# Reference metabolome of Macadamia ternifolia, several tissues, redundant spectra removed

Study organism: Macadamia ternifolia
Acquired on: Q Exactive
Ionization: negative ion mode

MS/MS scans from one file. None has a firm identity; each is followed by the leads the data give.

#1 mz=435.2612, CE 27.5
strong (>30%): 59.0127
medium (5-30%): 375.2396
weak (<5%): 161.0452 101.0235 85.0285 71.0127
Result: Formula candidates: C22H35N4O5-, score 0.13. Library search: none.

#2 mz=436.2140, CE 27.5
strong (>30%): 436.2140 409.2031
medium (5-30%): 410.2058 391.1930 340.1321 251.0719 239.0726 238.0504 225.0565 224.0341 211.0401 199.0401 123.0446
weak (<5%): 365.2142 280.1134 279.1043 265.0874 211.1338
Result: Neutral losses: HCN to 409.2031. Formula: undetermined. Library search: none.

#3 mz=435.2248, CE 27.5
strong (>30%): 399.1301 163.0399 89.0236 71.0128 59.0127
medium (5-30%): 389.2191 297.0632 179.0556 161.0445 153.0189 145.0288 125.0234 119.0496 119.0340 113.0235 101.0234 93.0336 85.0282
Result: Neutral losses: CH2O2 to 389.2191. Formula candidates: C21H31N4O6-, score 0.46. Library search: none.
